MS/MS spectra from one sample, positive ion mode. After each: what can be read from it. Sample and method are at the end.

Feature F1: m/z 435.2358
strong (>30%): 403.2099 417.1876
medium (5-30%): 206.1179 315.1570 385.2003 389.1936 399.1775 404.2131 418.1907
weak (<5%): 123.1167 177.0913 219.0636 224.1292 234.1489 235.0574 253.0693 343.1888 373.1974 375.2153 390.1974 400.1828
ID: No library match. Formula: undetermined. Neutral losses: CH4O to 403.2099, C2H6O to 389.1936. Retention 4.3 min.

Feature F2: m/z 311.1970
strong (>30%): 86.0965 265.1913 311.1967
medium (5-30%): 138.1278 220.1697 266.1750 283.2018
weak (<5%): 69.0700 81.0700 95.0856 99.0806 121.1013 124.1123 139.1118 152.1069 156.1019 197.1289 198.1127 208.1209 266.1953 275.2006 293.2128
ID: Ion formula probably C16H27N2O4+. A better scan would help confirm this. Confidence 0.74. Retention 4.4 min.

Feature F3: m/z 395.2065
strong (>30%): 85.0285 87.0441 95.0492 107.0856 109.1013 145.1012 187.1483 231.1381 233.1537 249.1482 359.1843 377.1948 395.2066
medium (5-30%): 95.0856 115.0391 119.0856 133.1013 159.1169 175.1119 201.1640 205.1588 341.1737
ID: Ion formula probably C21H31O7+. Confidence 0.77. Retention 4.4 min.

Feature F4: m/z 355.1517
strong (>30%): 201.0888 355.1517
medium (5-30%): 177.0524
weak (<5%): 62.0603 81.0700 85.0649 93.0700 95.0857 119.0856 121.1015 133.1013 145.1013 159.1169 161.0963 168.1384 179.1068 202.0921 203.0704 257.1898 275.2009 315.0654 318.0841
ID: Ion C19H24NaO5+, likely [M+Na]+ of C19H24O5; structure open. Confidence 0.86. Retention 4.4 min.

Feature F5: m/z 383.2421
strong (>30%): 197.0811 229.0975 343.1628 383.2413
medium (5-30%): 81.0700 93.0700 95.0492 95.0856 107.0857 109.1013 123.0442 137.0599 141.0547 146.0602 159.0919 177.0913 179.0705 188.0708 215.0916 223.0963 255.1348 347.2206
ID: Ion C21H35O6+, likely [M+H]+ of C21H34O6; structure open. Confidence 0.87. Retention 4.4 min.

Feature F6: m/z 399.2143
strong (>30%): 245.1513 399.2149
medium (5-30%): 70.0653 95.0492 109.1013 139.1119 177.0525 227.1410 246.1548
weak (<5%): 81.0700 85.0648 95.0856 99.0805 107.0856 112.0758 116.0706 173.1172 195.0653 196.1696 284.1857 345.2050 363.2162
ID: Ion C22H32NaO5+, likely [M+Na]+ of C22H32O5; structure open. Confidence 0.87. Retention 4.4 min.

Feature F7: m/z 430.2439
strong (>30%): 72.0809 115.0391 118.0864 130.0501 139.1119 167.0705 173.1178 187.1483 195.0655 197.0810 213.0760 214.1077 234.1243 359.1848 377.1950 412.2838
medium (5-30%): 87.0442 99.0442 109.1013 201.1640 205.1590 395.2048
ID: Ion formula probably C21H36NO8+. Confidence 0.63. Retention 4.4 min.

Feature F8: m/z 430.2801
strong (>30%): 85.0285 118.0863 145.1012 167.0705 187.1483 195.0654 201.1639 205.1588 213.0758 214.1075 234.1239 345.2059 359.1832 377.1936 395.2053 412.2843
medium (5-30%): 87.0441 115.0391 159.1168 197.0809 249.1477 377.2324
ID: Ion formula probably C22H40NO7+. Confidence 0.59. Retention 4.3 min.

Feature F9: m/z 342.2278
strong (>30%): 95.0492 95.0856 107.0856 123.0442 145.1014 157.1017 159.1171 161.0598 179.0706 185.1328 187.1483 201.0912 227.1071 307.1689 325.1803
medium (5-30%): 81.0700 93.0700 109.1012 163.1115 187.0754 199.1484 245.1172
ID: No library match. Formula: undetermined. By mass alone: 163.1115 C11H15O+, 123.0442 C7H7O2+, 109.1012 C8H13+, 107.0856 C8H11+, 95.0856 C7H11+, 95.0492 C6H7O+, 93.0700 C7H9+, 81.0700 C6H9+. Retention 4.3 min.

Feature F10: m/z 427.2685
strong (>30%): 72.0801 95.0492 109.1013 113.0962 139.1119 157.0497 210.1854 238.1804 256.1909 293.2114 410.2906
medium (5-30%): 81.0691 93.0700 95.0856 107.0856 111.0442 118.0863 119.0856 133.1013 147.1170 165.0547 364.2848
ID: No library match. Formula: undetermined. By mass alone: 157.0497 C7H9O4+, 139.1119 C9H15O+, 118.0863 C5H12NO2+, 113.0962 C7H13O+, 111.0442 C6H7O2+, 109.1013 C8H13+, 95.0856 C7H11+, 95.0492 C6H7O+. Retention 4.4 min.

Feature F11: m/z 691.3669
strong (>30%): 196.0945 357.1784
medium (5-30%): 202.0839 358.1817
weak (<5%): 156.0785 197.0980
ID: Ion formula probably C36H52N4NaO8+. Confidence 0.67. Retention 4.4 min.

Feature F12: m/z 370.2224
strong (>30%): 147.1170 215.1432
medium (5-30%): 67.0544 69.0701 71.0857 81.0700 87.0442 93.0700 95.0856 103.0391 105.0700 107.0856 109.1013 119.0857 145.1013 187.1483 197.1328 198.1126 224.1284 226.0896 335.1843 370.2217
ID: Ion formula probably C19H32NO6+. Confidence 0.56. Retention 4.4 min.

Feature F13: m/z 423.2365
strong (>30%): 109.1013
medium (5-30%): 67.0544 81.0700 93.0700 95.0492 95.0856 107.0856 119.0856 121.1012 123.0442 123.0805 133.1012 145.1012 147.1170 157.1012 187.1482 309.1844 327.1954 345.2059 387.2180 404.2140 405.2310
ID: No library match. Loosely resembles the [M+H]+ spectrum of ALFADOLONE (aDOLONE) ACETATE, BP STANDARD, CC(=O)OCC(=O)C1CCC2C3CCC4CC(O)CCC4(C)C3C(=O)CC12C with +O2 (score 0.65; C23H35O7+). Tentative formulas, best first: C23H35O7+ (score 0.15, explains 89%). By mass alone: 147.1170 C11H15+, 145.1012 C11H13+, 123.0805 C8H11O+, 123.0442 C7H7O2+, 109.1013 C8H13+, 107.0856 C8H11+, 95.0856 C7H11+, 81.0700 C6H9+. Retention 4.3 min.

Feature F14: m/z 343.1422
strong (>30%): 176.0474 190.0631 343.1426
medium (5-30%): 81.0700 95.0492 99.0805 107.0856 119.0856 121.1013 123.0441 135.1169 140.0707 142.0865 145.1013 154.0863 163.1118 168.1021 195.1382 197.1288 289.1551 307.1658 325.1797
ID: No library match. Formula: undetermined. Neutral losses: HCl to 307.1658. By mass alone: 168.1021 C9H14NO2+, 163.1118 C11H15O+, 154.0863 C8H12NO2+, 145.1013 C11H13+, 140.0707 C7H10NO2+, 135.1169 C10H15+, 123.0441 C7H7O2+, 81.0700 C6H9+. Retention 4.4 min.

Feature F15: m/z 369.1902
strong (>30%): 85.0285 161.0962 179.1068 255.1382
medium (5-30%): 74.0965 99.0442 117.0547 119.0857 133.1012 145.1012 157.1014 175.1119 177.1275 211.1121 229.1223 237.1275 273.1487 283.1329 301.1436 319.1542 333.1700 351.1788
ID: Ion formula probably C19H29O7+. This ion alone may not settle the call. Confidence 0.79. Retention 4.3 min.

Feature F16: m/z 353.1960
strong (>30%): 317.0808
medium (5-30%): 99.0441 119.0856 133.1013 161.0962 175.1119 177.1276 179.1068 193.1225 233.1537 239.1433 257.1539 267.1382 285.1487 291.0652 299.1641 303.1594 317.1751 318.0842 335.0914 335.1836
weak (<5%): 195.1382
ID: Ion formula probably C19H29O6+. Much of the strong signal is not assigned to this ion. Retention 4.3 min.

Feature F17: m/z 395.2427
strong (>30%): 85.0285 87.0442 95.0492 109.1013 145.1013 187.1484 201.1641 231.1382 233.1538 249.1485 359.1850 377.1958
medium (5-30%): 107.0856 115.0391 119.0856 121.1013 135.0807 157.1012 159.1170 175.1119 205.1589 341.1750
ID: Ion C22H35O6+, likely [M+H]+ of C22H34O6; structure open. Confidence 0.87. Retention 4.4 min.

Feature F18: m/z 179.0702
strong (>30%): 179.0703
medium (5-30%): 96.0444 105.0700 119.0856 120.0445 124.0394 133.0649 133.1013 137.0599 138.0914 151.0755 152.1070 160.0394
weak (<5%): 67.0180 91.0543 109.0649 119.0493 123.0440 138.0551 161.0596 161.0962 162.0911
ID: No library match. Formula: undetermined. Neutral losses: CO to 151.0755, C2H2O to 137.0599, CH2O2 to 133.0649, C2H2O3 to 105.0700. By mass alone: 151.0755 C9H11O2+, 138.0551 C7H8NO2+, 137.0599 C8H9O2+, 124.0394 C6H6NO2+, 123.0440 C7H7O2+, 119.0856 C9H11+, 109.0649 C7H9O+, 105.0700 C8H9+. Retention 4.3 min.

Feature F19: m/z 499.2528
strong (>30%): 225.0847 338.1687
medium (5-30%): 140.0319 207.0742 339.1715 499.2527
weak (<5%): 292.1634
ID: Ion formula probably C24H36N4NaO6+. Confidence 0.54. Retention 4.3 min.

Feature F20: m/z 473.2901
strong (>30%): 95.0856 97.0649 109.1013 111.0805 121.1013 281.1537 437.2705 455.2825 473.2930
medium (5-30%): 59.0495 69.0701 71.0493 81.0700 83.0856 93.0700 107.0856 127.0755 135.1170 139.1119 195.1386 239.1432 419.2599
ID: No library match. Formula: undetermined. By mass alone: 111.0805 C7H11O+, 109.1013 C8H13+, 107.0856 C8H11+, 97.0649 C6H9O+, 95.0856 C7H11+, 93.0700 C7H9+, 83.0856 C6H11+, 81.0700 C6H9+. Retention 4.3 min.

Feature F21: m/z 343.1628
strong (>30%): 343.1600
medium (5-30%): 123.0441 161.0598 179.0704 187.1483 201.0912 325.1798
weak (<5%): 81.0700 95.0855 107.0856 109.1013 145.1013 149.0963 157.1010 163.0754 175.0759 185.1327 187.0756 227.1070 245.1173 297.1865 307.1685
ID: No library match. Formula: undetermined. By mass alone: 157.1010 C12H13+, 149.0963 C10H13O+, 145.1013 C11H13+, 123.0441 C7H7O2+, 109.1013 C8H13+, 107.0856 C8H11+, 95.0855 C7H11+, 81.0700 C6H9+. Retention 4.3 min.

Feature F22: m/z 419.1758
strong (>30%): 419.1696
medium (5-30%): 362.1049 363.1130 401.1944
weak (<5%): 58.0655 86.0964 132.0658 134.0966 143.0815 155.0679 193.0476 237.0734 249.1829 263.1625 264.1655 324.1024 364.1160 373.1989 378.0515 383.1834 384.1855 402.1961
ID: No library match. Formula: undetermined. Neutral losses: C4H8 to 363.1130. By mass alone: 143.0815 C6H11N2O2+, 134.0966 C9H12N+, 132.0658 C5H10NO3+. Retention 4.3 min.

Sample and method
Source: Alternaria
Instrument: Q Exactive
Study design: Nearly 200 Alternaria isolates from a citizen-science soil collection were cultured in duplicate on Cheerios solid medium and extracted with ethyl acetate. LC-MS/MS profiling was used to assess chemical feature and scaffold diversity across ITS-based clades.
Time: 3 weeks
Material: fungal culture extract
Method: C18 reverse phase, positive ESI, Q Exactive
Extract: ethyl acetate
Data set: Chemical and Genetic Fungal Diversity
Repository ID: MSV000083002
